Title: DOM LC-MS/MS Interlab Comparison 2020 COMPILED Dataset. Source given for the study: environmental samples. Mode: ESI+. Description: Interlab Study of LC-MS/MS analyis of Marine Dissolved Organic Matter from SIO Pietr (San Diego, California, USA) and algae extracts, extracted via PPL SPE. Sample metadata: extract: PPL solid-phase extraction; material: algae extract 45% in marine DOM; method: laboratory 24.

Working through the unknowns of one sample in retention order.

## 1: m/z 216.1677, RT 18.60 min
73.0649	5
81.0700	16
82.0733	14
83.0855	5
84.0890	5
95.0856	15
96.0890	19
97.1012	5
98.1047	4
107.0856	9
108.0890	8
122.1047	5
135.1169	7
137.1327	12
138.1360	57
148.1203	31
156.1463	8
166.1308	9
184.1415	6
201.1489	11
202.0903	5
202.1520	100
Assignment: Composition C12H23O3+; not identified further. The selected precursor is its M+1 isotope peak.

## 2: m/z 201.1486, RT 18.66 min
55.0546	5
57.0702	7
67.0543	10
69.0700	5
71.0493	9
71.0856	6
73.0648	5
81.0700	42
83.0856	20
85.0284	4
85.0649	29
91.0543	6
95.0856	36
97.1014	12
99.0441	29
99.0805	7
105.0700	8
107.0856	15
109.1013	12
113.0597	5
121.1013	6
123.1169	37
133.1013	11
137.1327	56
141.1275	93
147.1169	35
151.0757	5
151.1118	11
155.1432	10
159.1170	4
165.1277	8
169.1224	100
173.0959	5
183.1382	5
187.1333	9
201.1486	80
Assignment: Composition C11H21O3+; not identified further. A better scan would help confirm this. Confidence 0.98.
Fragment ions: 201.1486 C11H21O3+ (precursor); 187.1333 C10H19O3+; 183.1382 C11H19O2+; 169.1224 C10H17O2+; 165.1277 C11H17O+; 155.1432 C10H19O+; 151.1118 C10H15O+; 147.1169 C11H15+; 141.1275 C9H17O+; 137.1327 C10H17+; 133.1013 C10H13+; 123.1169 C9H15+; 121.1013 C9H13+; 113.0597 C6H9O2+; 109.1013 C8H13+; 107.0856 C8H11+; 105.0700 C8H9+; 99.0805 C6H11O+; 99.0441 C5H7O2+; 97.1014 C7H13+; 95.0856 C7H11+; 91.0543 C7H7+; 85.0649 C5H9O+; 85.0284 C4H5O2+; 83.0856 C6H11+; 81.0700 C6H9+; 73.0648 C4H9O+; 71.0856 C5H11+; 71.0493 C4H7O+; 69.0700 C5H9+; 67.0543 C5H7+; 57.0702 C4H9+; 55.0546 C4H7+

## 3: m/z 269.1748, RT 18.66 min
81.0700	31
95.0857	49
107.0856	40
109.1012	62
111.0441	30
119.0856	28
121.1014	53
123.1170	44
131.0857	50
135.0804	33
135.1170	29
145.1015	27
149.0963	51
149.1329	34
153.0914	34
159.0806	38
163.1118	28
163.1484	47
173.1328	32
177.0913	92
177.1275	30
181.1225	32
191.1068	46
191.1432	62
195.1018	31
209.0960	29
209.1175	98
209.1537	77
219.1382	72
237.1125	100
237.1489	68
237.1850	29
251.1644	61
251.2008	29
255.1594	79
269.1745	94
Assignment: Composition C15H25O4+; not identified further. Confidence 0.98.
Fragment ions: 269.1745 C15H25O4+ (precursor); 255.1594 C14H23O4+; 251.1644 C15H23O3+; 237.1489 C14H21O3+; 219.1382 C14H19O2+; 209.1537 C13H21O2+; 209.1175 C12H17O3+; 195.1018 C11H15O3+; 191.1432 C13H19O+; 191.1068 C12H15O2+; 181.1225 C11H17O2+; 177.1275 C12H17O+; 173.1328 C13H17+; 163.1484 C12H19+; 163.1118 C11H15O+; 153.0914 C9H13O2+; 149.1329 C11H17+; 149.0963 C10H13O+; 145.1015 C11H13+; 135.1170 C10H15+; 135.0804 C9H11O+; 131.0857 C10H11+; 123.1170 C9H15+; 121.1014 C9H13+; 119.0856 C9H11+; 111.0441 C6H7O2+; 109.1012 C8H13+; 107.0856 C8H11+; 95.0857 C7H11+; 81.0700 C6H9+

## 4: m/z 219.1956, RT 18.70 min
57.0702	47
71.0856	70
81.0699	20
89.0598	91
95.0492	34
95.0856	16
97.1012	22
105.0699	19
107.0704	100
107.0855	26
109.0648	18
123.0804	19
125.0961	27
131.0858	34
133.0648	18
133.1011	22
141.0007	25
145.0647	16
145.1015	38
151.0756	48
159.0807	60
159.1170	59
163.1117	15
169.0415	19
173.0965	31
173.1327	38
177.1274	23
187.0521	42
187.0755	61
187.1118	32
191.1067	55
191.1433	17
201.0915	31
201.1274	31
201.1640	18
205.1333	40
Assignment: Ion C12H27O3+, likely [M+H]+ of C12H26O3; structure open.

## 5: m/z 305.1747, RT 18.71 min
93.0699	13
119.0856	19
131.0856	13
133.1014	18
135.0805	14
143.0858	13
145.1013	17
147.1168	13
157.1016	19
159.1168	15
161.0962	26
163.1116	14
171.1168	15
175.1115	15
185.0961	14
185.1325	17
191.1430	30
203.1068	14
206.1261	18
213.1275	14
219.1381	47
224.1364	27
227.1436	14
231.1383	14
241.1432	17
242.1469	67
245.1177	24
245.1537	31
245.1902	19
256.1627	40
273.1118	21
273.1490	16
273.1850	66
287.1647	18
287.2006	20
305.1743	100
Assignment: Composition C18H25O4+; not identified further. Confidence 0.99.
Fragment ions: 305.1743 C18H25O4+ (precursor); 287.1647 C18H23O3+; 273.1490 C17H21O3+; 245.1537 C16H21O2+; 245.1177 C15H17O3+; 241.1432 C13H21O4+; 231.1383 C15H19O2+; 227.1436 C16H19O+; 219.1381 C14H19O2+; 213.1275 C15H17O+; 203.1068 C13H15O2+; 191.1430 C13H19O+; 185.1325 C14H17+; 185.0961 C13H13O+; 175.1115 C12H15O+; 171.1168 C13H15+; 163.1116 C11H15O+; 161.0962 C11H13O+; 159.1168 C12H15+; 157.1016 C12H13+; 147.1168 C11H15+; 145.1013 C11H13+; 143.0858 C11H11+; 135.0805 C9H11O+; 133.1014 C10H13+; 131.0856 C10H11+; 119.0856 C9H11+; 93.0699 C7H9+

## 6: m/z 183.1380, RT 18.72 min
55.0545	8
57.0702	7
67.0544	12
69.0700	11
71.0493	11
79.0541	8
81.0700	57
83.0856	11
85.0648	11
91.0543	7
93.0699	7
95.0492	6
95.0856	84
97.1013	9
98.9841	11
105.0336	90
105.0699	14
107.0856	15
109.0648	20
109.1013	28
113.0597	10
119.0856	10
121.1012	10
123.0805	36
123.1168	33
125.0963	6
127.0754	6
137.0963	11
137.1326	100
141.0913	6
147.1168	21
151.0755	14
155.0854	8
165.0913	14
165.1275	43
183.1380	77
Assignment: Ion C11H19O2+, likely [M+H]+ of C11H18O2; structure open. Confidence 0.81.
Fragment ions: 183.1380 C11H19O2+ (precursor); 165.1275 C11H17O+; 147.1168 C11H15+; 141.0913 C8H13O2+; 137.1326 C10H17+; 137.0963 C9H13O+; 127.0754 C7H11O2+; 125.0963 C8H13O+; 123.1168 C9H15+; 123.0805 C8H11O+; 121.1012 C9H13+; 119.0856 C9H11+; 113.0597 C6H9O2+; 109.1013 C8H13+; 109.0648 C7H9O+; 107.0856 C8H11+; 105.0699 C8H9+; 97.1013 C7H13+; 95.0856 C7H11+; 95.0492 C6H7O+; 93.0699 C7H9+; 91.0543 C7H7+; 85.0648 C5H9O+; 83.0856 C6H11+; 81.0700 C6H9+; 79.0541 C6H7+; 71.0493 C4H7O+; 69.0700 C5H9+; 67.0544 C5H7+; 57.0702 C4H9+; 55.0545 C4H7+

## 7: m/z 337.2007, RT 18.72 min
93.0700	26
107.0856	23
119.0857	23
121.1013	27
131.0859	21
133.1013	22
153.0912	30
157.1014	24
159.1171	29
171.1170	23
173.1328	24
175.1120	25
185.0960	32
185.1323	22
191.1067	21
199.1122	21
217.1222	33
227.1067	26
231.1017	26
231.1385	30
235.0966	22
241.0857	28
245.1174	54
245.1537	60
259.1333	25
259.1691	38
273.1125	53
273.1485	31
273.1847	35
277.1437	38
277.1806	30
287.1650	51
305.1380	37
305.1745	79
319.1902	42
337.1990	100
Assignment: Precursor loses H2O to 319.1902, CH4O to 305.1745, C2H4O2 to 277.1806, CH2O2 + H2O to 273.1847. Candidate ion formulas, none certain: C19H29O5+ (score 0.86, explains 79%). Under C19H29O5+: fragments: 319.1902 C19H27O4+, 305.1745 C18H25O4+, 287.1650 C18H23O3+, 277.1806 C17H25O3+, 277.1437 C16H21O4+, 273.1847 C18H25O2+, 273.1485 C17H21O3+, 259.1691 C17H23O2+, 259.1333 C16H19O3+, 245.1537 C16H21O2+, 235.0966 C13H15O4+, 231.1385 C15H19O2+, 217.1222 C14H17O2+, 191.1067 C12H15O2+, 185.1323 C14H17+, 185.0960 C13H13O+, 175.1120 C12H15O+, 173.1328 C13H17+, 171.1170 C13H15+, 159.1171 C12H15+, 157.1014 C12H13+, 153.0912 C9H13O2+, 133.1013 C10H13+, 131.0859 C10H11+, 121.1013 C9H13+, 119.0857 C9H11+, 107.0856 C8H11+, 93.0700 C7H9+.

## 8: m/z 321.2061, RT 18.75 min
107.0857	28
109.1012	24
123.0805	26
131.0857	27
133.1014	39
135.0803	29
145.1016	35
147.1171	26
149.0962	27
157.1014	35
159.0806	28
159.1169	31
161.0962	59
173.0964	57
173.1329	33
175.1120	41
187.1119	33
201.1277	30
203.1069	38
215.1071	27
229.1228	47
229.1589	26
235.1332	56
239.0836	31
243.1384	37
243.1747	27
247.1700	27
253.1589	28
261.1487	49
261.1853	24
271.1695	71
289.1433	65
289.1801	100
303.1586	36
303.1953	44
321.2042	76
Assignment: Precursor loses H2O to 303.1953, CH4O to 289.1801, C2H4O2 to 261.1853. By mass alone: 173.1329 C13H17+, 159.1169 C12H15+, 157.1014 C12H13+, 149.0962 C10H13O+, 147.1171 C11H15+, 145.1016 C11H13+, 135.0803 C9H11O+, 133.1014 C10H13+, 131.0857 C10H11+, 123.0805 C8H11O+, 109.1012 C8H13+, 107.0857 C8H11+.

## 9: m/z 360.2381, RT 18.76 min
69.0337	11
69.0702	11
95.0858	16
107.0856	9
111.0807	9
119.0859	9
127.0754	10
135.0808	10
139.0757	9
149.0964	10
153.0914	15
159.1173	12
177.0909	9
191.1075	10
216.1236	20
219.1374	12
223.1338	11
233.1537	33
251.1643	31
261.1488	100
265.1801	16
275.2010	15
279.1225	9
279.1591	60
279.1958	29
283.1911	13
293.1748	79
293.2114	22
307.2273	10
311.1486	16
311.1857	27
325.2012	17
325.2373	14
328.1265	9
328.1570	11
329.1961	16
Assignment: Ion formula probably C18H34NO6+. Confidence 0.81.
Fragment ions: 329.1961 C17H29O6+; 325.2012 C18H29O5+; 311.1857 C17H27O5+; 293.1748 C17H25O4+; 283.1911 C16H27O4+; 279.1958 C17H27O3+; 279.1591 C16H23O4+; 265.1801 C16H25O3+; 261.1488 C16H21O3+; 251.1643 C15H23O3+; 233.1537 C15H21O2+; 216.1236 C10H18NO4+; 191.1075 C12H15O2+; 177.0909 C11H13O2+; 159.1173 C12H15+; 153.0914 C9H13O2+; 149.0964 C10H13O+; 139.0757 C8H11O2+; 135.0808 C9H11O+; 127.0754 C7H11O2+; 119.0859 C9H11+; 111.0807 C7H11O+; 107.0856 C8H11+; 95.0858 C7H11+; 69.0702 C5H9+; 69.0337 C4H5O+

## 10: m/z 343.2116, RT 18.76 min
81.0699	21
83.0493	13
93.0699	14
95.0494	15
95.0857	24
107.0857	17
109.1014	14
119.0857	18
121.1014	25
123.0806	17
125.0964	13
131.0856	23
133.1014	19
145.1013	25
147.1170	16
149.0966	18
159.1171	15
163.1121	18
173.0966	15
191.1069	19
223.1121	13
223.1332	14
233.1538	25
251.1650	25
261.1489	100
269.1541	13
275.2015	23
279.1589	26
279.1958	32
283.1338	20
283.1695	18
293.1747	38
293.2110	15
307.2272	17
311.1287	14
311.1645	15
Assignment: Ion C18H31O6+, likely [M+H]+ of C18H30O6; structure open. Confidence 0.79.
Fragment ions: 293.1747 C17H25O4+; 279.1958 C17H27O3+; 279.1589 C16H23O4+; 261.1489 C16H21O3+; 251.1650 C15H23O3+; 233.1538 C15H21O2+; 223.1332 C13H19O3+; 173.0966 C12H13O+; 163.1121 C11H15O+; 159.1171 C12H15+; 149.0966 C10H13O+; 147.1170 C11H15+; 145.1013 C11H13+; 133.1014 C10H13+; 131.0856 C10H11+; 125.0964 C8H13O+; 123.0806 C8H11O+; 121.1014 C9H13+; 119.0857 C9H11+; 109.1014 C8H13+; 107.0857 C8H11+; 95.0857 C7H11+; 95.0494 C6H7O+; 93.0699 C7H9+; 83.0493 C5H7O+; 81.0699 C6H9+

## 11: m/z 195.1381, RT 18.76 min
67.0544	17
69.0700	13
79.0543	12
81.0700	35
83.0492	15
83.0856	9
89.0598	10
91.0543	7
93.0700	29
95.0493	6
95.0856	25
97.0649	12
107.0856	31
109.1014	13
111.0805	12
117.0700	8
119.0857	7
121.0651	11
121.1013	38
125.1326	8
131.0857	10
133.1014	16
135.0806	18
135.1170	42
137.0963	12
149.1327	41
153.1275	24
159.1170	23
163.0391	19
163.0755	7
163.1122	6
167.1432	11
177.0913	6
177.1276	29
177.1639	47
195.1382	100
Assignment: Composition C12H19O2+; not identified further. Confidence 1.00.
Fragment ions: 195.1382 C12H19O2+ (precursor); 177.1276 C12H17O+; 167.1432 C11H19O+; 163.1122 C11H15O+; 159.1170 C12H15+; 153.1275 C10H17O+; 149.1327 C11H17+; 137.0963 C9H13O+; 135.1170 C10H15+; 135.0806 C9H11O+; 133.1014 C10H13+; 131.0857 C10H11+; 125.1326 C9H17+; 121.1013 C9H13+; 121.0651 C8H9O+; 119.0857 C9H11+; 117.0700 C9H9+; 111.0805 C7H11O+; 109.1014 C8H13+; 107.0856 C8H11+; 97.0649 C6H9O+; 95.0856 C7H11+; 95.0493 C6H7O+; 93.0700 C7H9+; 91.0543 C7H7+; 83.0856 C6H11+; 83.0492 C5H7O+; 81.0700 C6H9+; 79.0543 C6H7+; 69.0700 C5H9+; 67.0544 C5H7+

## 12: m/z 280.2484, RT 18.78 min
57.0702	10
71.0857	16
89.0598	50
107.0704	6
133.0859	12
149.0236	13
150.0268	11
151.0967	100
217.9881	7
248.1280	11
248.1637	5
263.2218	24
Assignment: [M+NH4]+ of C14H30O4; best candidate, uncertain: 2-[2-(2-octoxyethoxy)ethoxy]ethanol, CCCCCCCCOCCOCCOCCO. Likely class: Organooxygen compounds. Confidence 0.56.
Possible structures for C14H30O4 [M+NH4]+ (probability): 2-[2-(2-octoxyethoxy)ethoxy]ethanol, CCCCCCCCOCCOCCOCCO: 0.56; 2-[2-[2-(2-ethylhexoxy)ethoxy]ethoxy]ethanol, CCCCC(CC)COCCOCCOCCO: 0.03; none of these: 0.41
Fragment ions: 263.2218 C14H31O4+; 151.0967 C6H15O4+; 107.0704 C4H11O3+; 71.0857 C5H11+; 57.0702 C4H9+

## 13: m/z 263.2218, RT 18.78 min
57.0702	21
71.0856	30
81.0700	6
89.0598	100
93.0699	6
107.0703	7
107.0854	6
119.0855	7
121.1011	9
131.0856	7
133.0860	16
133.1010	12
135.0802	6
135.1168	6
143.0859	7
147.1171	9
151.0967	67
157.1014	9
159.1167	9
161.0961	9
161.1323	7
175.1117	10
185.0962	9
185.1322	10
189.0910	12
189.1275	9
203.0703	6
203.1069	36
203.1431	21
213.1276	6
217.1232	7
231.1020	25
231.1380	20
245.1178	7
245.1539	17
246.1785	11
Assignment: [M+H]+ of C14H30O4; a weak lead is 2-[2-(2-octoxyethoxy)ethoxy]ethanol, CCCCCCCCOCCOCCOCCO or something close to it. Confidence 0.51.
Possible structures for C14H30O4 [M+H]+ (probability): 2-[2-(2-octoxyethoxy)ethoxy]ethanol, CCCCCCCCOCCOCCOCCO: 0.37; none of these: 0.63
Fragment ions: 161.1323 C12H17+; 151.0967 C6H15O4+; 147.1171 C11H15+; 135.1168 C10H15+; 133.1010 C10H13+; 121.1011 C9H13+; 119.0855 C9H11+; 107.0854 C8H11+; 107.0703 C4H11O3+; 93.0699 C7H9+; 81.0700 C6H9+; 71.0856 C5H11+; 57.0702 C4H9+

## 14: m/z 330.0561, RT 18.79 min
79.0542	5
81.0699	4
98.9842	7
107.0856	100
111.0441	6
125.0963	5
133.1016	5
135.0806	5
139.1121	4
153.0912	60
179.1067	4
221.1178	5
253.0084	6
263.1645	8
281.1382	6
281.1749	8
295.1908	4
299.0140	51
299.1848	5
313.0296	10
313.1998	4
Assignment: Precursor loses CH5N to 299.0140. By mass alone: 125.0963 C8H13O+, 111.0441 C6H7O2+, 107.0856 C8H11+. Candidate ion formulas, none certain: C7H18NNaO10P+ (score 0.12, explains 71%).

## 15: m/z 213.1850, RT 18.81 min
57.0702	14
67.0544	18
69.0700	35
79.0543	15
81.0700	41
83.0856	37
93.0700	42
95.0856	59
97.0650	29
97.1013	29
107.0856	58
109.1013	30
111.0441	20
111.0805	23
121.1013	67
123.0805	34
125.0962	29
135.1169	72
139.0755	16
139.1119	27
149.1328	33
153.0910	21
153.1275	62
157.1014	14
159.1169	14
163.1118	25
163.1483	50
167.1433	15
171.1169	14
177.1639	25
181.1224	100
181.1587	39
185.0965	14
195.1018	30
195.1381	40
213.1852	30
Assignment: Ion C13H25O2+, likely [M+H]+ of C13H24O2; structure open. Confidence 0.84.
Fragment ions: 213.1852 C13H25O2+ (precursor); 181.1587 C12H21O+; 177.1639 C13H21+; 167.1433 C11H19O+; 163.1483 C12H19+; 153.1275 C10H17O+; 149.1328 C11H17+; 139.1119 C9H15O+; 135.1169 C10H15+; 125.0962 C8H13O+; 111.0805 C7H11O+; 109.1013 C8H13+; 107.0856 C8H11+; 97.1013 C7H13+; 97.0650 C6H9O+; 95.0856 C7H11+; 93.0700 C7H9+; 83.0856 C6H11+; 81.0700 C6H9+; 79.0543 C6H7+; 69.0700 C5H9+; 67.0544 C5H7+; 57.0702 C4H9+

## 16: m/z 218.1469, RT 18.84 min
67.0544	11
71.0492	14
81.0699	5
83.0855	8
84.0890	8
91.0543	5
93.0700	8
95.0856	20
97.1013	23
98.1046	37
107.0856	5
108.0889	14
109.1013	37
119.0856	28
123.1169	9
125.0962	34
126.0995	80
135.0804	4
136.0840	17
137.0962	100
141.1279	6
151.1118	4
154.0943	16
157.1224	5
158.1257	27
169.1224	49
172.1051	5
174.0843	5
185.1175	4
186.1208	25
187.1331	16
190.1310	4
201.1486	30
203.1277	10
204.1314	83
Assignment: Ion C11H21O4+, likely [M+H]+ of C11H20O4; structure open. The selected precursor is its M+1 isotope peak. Confidence 0.89.
